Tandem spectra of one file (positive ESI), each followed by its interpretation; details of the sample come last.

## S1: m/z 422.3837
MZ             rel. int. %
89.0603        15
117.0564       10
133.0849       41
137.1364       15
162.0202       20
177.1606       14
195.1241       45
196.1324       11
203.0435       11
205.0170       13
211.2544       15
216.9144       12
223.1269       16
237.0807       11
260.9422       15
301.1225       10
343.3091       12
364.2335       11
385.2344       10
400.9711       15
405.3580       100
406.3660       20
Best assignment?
Likely formula C23H48O5 ([M+NH4]+, ion C23H52NO5+). Retention time: 479 s.

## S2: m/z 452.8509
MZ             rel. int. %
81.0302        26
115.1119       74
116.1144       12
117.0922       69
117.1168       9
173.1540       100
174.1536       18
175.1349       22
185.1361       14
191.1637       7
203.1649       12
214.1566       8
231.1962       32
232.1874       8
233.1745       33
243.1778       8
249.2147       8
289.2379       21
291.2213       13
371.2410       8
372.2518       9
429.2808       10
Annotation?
Low-mass fragments fit 117.0922 C6H13O2+. Formula: undetermined. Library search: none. Retention time: 486 s.

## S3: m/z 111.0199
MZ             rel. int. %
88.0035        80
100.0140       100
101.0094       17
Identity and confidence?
Best ion formula, uncertain: C2H8O3P+. This scan alone may not settle the call. Retention time: 488 s.

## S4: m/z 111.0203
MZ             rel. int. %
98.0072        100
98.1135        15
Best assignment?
Best ion formula, uncertain: C2H8O3P+. This scan alone may not settle the call. Retention time: 492 s.

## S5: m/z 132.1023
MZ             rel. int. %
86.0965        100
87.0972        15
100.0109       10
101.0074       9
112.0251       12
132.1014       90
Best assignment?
Likely formula C6H13NO2 ([M+H]+, ion C6H14NO2+). Likely class: Carboxylic acids and derivatives. This scan alone may not settle the call. Retention time: 493 s.
Peaks:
  86.0965 C5H12N+ (CH2O2 lost)
  132.1014 C6H14NO2+ precursor
Candidates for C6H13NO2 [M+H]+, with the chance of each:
  Leucine, CC(C)CC(N)C(=O)O 23%
  Isoleucine, CCC(C)C(N)C(=O)O 3%
  other 74%

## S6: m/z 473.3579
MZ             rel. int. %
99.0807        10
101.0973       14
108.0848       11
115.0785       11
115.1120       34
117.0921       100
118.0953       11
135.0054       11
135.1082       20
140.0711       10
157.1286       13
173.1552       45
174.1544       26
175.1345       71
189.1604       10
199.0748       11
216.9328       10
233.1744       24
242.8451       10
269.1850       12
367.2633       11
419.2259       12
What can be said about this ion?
Best ion formula, uncertain: C30H49O4+. This ion alone may not settle the call. Retention time: 494 s.

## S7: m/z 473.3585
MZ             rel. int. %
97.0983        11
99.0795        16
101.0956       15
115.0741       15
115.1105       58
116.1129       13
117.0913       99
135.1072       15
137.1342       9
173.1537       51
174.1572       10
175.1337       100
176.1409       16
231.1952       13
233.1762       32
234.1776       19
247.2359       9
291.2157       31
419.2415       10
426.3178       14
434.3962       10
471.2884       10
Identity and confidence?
Ranked ion formulas (unconfirmed): C25H49N2O6+ (71% of fragment height). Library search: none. Retention time: 496 s.

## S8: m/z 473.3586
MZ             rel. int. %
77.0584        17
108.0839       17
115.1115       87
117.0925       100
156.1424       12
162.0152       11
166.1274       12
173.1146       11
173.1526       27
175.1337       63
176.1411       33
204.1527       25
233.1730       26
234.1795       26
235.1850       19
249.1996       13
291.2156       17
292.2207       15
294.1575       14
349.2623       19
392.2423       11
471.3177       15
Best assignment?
Low-mass fragments fit 77.0584 C3H9O2+. Formula: undetermined. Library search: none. Retention time: 497 s.

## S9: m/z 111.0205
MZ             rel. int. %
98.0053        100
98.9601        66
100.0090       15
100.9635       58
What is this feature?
Best ion formula, uncertain: C2H8O3P+. This scan alone may not settle the call. Retention time: 499 s.

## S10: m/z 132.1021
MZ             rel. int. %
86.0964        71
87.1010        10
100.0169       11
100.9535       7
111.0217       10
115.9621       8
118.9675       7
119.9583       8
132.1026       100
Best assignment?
Likely formula C6H13NO2 ([M+H]+, ion C6H14NO2+). Likely class: Carboxylic acids and derivatives. This scan alone may not settle the call. Retention time: 500 s.
Peaks:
  86.0964 C5H12N+ (CH2O2 lost)
  132.1026 C6H14NO2+ precursor
Candidates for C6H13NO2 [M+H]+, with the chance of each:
  Leucine, CC(C)CC(N)C(=O)O 45%
  Isoleucine, CCC(C)C(N)C(=O)O 9%
  other 46%

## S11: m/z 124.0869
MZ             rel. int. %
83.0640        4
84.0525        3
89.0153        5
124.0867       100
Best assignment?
Best ion formula, uncertain: C6H10N3+. Retention time: 501 s.

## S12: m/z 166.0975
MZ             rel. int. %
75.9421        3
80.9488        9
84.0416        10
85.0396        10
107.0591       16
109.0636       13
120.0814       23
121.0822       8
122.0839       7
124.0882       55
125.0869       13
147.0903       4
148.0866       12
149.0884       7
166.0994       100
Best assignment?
Losses from the precursor: H2O to 148.0866. Ranked ion formulas (unconfirmed): C8H12N3O+ (60% of fragment height). The first would be C8H11N3O as [M+H]+. If C8H12N3O+: main product ions: 148.0866 C8H10N3+, 107.0591 C6H7N2+, 85.0396 C3H5N2O+. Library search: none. Retention time: 502 s.

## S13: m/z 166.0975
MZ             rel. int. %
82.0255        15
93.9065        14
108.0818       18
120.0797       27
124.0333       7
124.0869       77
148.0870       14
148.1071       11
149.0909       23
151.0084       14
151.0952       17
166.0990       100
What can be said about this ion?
Best ion formula, uncertain: C8H12N3O+. This scan alone may not settle the call. Retention time: 503 s.

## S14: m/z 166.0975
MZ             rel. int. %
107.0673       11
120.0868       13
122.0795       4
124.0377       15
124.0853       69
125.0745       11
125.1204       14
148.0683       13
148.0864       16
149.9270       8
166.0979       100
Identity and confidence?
Ion formula C8H12N3O+; adduct and structure open. This scan alone may not settle the call. Retention time: 513 s.

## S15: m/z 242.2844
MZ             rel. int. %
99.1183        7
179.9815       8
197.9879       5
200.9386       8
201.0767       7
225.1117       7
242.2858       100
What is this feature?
Best ion formula, uncertain: C16H36N+. Retention time: 514 s.

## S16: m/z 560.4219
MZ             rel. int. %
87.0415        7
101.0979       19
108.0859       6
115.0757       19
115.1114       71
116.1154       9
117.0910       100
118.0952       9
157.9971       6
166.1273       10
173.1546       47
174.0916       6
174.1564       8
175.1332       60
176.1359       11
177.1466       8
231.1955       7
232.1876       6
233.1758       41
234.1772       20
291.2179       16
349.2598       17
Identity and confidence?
Low-mass fragments fit 173.1546 C10H21O2+. Formula: undetermined. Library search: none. Retention time: 531 s.

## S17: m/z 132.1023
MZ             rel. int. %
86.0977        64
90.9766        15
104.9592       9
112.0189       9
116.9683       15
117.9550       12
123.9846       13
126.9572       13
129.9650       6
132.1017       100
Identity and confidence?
Likely formula C6H13NO2 ([M+H]+, ion C6H14NO2+). Retention time: 532 s.

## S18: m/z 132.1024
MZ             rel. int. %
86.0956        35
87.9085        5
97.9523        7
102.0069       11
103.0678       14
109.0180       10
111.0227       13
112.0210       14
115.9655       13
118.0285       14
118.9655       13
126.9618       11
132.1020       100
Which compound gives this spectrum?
Likely formula C6H13NO2 ([M+H]+, ion C6H14NO2+). Retention time: 535 s.

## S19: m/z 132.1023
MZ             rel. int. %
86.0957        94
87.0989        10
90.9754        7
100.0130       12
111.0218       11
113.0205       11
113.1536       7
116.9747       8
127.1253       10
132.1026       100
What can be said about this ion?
Likely formula C6H13NO2 ([M+H]+, ion C6H14NO2+). Likely class: Carboxylic acids and derivatives. This scan alone may not settle the call. Retention time: 536 s.
Peaks:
  86.0957 C5H12N+ (CH2O2 lost)
  132.1026 C6H14NO2+ precursor
Candidates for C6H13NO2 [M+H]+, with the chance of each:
  Leucine, CC(C)CC(N)C(=O)O 45%
  Isoleucine, CCC(C)C(N)C(=O)O 9%
  other 46%

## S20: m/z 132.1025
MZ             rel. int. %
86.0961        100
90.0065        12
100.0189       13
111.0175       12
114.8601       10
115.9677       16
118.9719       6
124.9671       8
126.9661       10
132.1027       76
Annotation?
[M+H]+ of C6H13NO2; a weak lead is Leucine, CC(C)CC(N)C(=O)O or something close to it. Likely class: Carboxylic acids and derivatives. This scan alone may not settle the call. Retention time: 539 s.
Peaks:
  86.0961 C5H12N+ (CH2O2 lost)
  132.1027 C6H14NO2+ precursor
Candidates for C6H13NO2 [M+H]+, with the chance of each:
  Leucine, CC(C)CC(N)C(=O)O 67%
  Isoleucine, CCC(C)C(N)C(=O)O 4%
  other 29%

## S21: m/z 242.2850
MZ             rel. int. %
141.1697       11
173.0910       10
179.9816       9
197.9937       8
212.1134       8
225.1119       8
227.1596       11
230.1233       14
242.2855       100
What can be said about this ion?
Best ion formula, uncertain: C16H36N+. Retention time: 546 s.

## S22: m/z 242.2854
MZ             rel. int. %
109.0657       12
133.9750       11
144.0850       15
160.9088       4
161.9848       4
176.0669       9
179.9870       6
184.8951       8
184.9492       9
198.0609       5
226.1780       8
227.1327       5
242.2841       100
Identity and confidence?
Best ion formula, uncertain: C16H36N+. This scan alone may not settle the call. Retention time: 547 s.

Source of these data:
Organism: Homo sapiens
MS platform: maXis
This injection: clinical group: healthy; material: skin swab, Armpit; treatment: common beauty products applied; time: week 6; method: C18 positive ESI, maXis Q-TOF
Data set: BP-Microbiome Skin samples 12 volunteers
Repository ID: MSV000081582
